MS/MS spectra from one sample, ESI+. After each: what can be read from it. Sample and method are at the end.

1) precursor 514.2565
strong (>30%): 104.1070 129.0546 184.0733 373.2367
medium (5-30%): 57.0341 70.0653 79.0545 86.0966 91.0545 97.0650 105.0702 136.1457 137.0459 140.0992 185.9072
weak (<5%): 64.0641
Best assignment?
Losses from the precursor: C2H8NO4P to 373.2367. Tentative formulas, best first: C25H41NO8P+, score 0.71. If right, neutral C25H40NO8P, [M+H]+. Under C25H41NO8P+: peaks explained: 373.2367 C23H33O4+, 184.0733 C5H15NO4P+, 129.0546 C6H9O3+, 105.0702 C8H9+, 104.1070 C5H14NO+, 97.0650 C6H9O+, 91.0545 C7H7+, 86.0966 C5H12N+, 79.0545 C6H7+, 70.0653 C4H8N+, 57.0341 C3H5O+. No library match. RT 317 s.

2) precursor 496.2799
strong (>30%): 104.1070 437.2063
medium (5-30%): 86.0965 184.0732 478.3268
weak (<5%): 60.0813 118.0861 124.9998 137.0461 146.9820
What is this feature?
Tentatively the lipid LPC O-16:4 (C24H44NO6P, [M+Na]+). Estimated probability 0.65. RT 316 s.
Assigned peaks: 86.0965 = C5H12N+; 104.1070 = C5H14NO+; 437.2063 = C21H35NaO6P+

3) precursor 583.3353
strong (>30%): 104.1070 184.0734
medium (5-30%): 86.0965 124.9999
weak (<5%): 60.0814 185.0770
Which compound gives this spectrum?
Low-mass fragments fit 104.1070 C5H14NO+, 86.0965 C5H12N+. Tentative formulas, best first: C31H48N2NaO7+, score 0.32. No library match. RT 322 s.

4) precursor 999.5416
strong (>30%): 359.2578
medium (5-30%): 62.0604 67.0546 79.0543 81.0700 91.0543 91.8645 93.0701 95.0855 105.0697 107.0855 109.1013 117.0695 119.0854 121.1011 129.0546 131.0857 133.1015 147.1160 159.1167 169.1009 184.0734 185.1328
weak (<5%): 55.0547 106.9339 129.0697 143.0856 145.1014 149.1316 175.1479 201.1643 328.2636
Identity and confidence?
Low-mass fragments fit 169.1009 C13H13+, 159.1167 C12H15+, 133.1015 C10H13+, 131.0857 C10H11+, 129.0546 C6H9O3+, 121.1011 C9H13+, 119.0854 C9H11+, 117.0695 C9H9+, 109.1013 C8H13+, 107.0855 C8H11+, 105.0697 C8H9+, 95.0855 C7H11+, 93.0701 C7H9+, 91.0543 C7H7+, 81.0700 C6H9+, 79.0543 C6H7+, 67.0546 C5H7+, 62.0604 C2H8NO+. No confident formula. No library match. RT 342 s.

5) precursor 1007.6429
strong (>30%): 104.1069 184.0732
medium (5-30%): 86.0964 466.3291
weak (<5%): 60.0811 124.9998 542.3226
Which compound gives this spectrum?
Low-mass fragments fit 104.1069 C5H14NO+, 86.0964 C5H12N+. No confident formula. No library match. RT 348 s.

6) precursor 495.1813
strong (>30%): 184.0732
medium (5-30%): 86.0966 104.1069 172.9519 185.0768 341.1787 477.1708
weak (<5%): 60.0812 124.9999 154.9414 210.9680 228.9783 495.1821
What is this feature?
Losses from the precursor: H2O to 477.1708. Low-mass fragments fit 104.1069 C5H14NO+, 86.0966 C5H12N+. No confident formula. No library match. RT 341 s.

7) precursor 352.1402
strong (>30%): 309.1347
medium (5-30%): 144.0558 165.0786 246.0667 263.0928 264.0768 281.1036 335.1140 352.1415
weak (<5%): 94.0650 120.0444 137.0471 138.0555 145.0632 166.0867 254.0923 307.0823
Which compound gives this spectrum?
Losses from the precursor: NH3 to 335.1140, HNCO to 309.1347. Tentative formulas, best first: C18H18N5O3+, score 0.75. If right, neutral C18H17N5O3, [M+H]+. Under C18H18N5O3+: peaks explained: 335.1140 C18H15N4O3+, 309.1347 C17H17N4O2+, 281.1036 C15H13N4O2+, 264.0768 C15H10N3O2+, 263.0928 C15H11N4O+, 246.0667 C15H8N3O+, 166.0867 C9H12NO2+, 144.0558 C8H6N3+. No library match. RT 318 s.

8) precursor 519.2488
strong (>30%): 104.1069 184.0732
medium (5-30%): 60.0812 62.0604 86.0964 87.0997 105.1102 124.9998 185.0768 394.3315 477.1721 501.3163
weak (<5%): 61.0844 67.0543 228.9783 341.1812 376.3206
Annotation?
Low-mass fragments fit 104.1069 C5H14NO+, 86.0964 C5H12N+, 62.0604 C2H8NO+, 60.0812 C3H10N+. Tentative formulas, best first: C30H35N2O6+, score 0.40. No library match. RT 345 s.

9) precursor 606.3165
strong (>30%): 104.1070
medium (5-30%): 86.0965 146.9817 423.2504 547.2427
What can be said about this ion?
Tentatively the lipid LPC 22:6;O (C30H50NO8P, [M+Na]+). Estimated probability 0.59. RT 324 s.
Assigned peaks: 86.0965 = C5H12N+; 104.1070 = C5H14NO+; 146.9817 = C2H5NaO4P+; 547.2427 = C27H41NaO8P+

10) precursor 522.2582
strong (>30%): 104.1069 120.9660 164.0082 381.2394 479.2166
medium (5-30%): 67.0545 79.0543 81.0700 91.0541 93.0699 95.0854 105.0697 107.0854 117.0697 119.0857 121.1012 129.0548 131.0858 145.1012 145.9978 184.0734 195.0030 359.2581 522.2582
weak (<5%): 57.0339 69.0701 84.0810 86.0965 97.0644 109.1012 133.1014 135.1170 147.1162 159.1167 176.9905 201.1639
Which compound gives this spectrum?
The ion is C25H42NNaO7P+. Likely class: Glycerophospholipids. Estimated probability 0.98. RT 341 s.
Assigned peaks: 67.0545 = C5H7+; 79.0543 = C6H7+; 81.0700 = C6H9+; 86.0965 = C5H12N+; 91.0541 = C7H7+; 93.0699 = C7H9+; 95.0854 = C7H11+; 104.1069 = C5H14NO+; 105.0697 = C8H9+; 107.0854 = C8H11+; 117.0697 = C9H9+; 119.0857 = C9H11+; 121.1012 = C9H13+; 129.0548 = C6H9O3+; 131.0858 = C10H11+; 145.1012 = C11H13+; 145.9978 = C2H6NNaO3P+; 164.0082 = C2H8NNaO4P+; 195.0030 = C3H9NaO6P+; 201.1639 = C15H21+; 359.2581 = C23H35O3+; 381.2394 = C23H34NaO3+; 479.2166 = C23H37NaO7P+; 522.2582 = C25H42NNaO7P+ precursor

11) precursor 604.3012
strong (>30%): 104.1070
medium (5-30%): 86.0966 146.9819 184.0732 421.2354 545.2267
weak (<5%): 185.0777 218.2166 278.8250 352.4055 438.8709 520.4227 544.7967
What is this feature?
Tentative composition C30H48NNaO8P+. Another ion of the same compound would help confirm this. Estimated probability 0.87. RT 312 s.
Assigned peaks: 86.0966 = C5H12N+; 104.1070 = C5H14NO+; 146.9819 = C2H5NaO4P+; 545.2267 = C27H39NaO8P+

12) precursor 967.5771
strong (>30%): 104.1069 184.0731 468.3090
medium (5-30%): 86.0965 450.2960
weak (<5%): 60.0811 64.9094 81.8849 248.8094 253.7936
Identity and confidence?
Low-mass fragments fit 104.1069 C5H14NO+, 86.0965 C5H12N+. No confident formula. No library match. RT 342 s.

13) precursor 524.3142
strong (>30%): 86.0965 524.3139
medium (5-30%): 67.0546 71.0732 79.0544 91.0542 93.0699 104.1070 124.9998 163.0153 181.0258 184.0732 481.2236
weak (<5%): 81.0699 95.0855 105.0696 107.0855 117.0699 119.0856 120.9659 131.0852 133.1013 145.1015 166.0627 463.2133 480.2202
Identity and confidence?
Tentative composition C28H47NO6P+. Estimated probability 0.61. RT 343 s.
Assigned peaks: 67.0546 = C5H7+; 79.0544 = C6H7+; 86.0965 = C5H12N+; 91.0542 = C7H7+; 93.0699 = C7H9+; 95.0855 = C7H11+; 104.1070 = C5H14NO+; 124.9998 = C2H6O4P+; 131.0852 = C10H11+; 163.0153 = C5H8O4P+; 181.0258 = C5H10O5P+; 184.0732 = C5H15NO4P+; 524.3139 = C28H47NO6P+ precursor
Chance of each structure for C28H47NO6P [M]+: CCC=CCC=CCC=CCC=CCC=CCCCC(=O)OC=CCOP(=O)(O)OCC[N+](C)(C)C 24%; something else 76%

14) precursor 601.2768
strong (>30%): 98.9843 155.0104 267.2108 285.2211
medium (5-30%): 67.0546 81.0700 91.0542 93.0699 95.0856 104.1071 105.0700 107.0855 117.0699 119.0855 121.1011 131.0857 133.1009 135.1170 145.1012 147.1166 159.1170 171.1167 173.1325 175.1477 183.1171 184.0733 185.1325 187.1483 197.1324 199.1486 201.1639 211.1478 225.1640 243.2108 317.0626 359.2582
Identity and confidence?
Tentative composition C29H46O11P+. Estimated probability 0.68. RT 329 s.
Assigned peaks: 67.0546 = C5H7+; 81.0700 = C6H9+; 91.0542 = C7H7+; 93.0699 = C7H9+; 95.0856 = C7H11+; 98.9843 = H4O4P+; 105.0700 = C8H9+; 107.0855 = C8H11+; 117.0699 = C9H9+; 119.0855 = C9H11+; 121.1011 = C9H13+; 131.0857 = C10H11+; 133.1009 = C10H13+; 135.1170 = C10H15+; 145.1012 = C11H13+; 147.1166 = C11H15+; 155.0104 = C3H8O5P+; 159.1170 = C12H15+; 171.1167 = C13H15+; 173.1325 = C13H17+; 175.1477 = C13H19+; 183.1171 = C14H15+; 184.0733 = C9H12O4+•; 185.1325 = C14H17+; 187.1483 = C14H19+; 197.1324 = C15H17+; 199.1486 = C15H19+; 201.1639 = C15H21+; 211.1478 = C16H19+; 225.1640 = C17H21+; 243.2108 = C18H27+; 267.2108 = C20H27+; 285.2211 = C20H29O+; 317.0626 = C9H18O10P+; 359.2582 = C23H35O3+

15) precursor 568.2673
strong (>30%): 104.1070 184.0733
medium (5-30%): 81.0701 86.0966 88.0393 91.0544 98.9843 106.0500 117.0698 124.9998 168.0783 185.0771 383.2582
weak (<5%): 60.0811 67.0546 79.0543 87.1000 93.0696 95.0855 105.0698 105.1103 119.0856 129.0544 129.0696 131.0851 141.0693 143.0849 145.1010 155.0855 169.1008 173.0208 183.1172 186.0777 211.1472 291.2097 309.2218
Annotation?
Low-mass fragments fit 117.0698 C9H9+, 106.0500 C3H8NO3+, 104.1070 C5H14NO+, 91.0544 C7H7+, 88.0393 C3H6NO2+, 86.0966 C5H12N+, 81.0701 C6H9+. No confident formula. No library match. RT 316 s.

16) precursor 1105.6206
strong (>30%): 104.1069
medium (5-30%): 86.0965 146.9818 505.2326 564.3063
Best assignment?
Tentative composition C56H96N2NaO14P2+. Likely class: Glycerophospholipids. Estimated probability 0.89. RT 347 s.
Assigned peaks: 86.0965 = C5H12N+; 104.1069 = C5H14NO+; 146.9818 = C2H5NaO4P+

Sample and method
Source given for the study: environmental samples
MS platform: Q Exactive
Run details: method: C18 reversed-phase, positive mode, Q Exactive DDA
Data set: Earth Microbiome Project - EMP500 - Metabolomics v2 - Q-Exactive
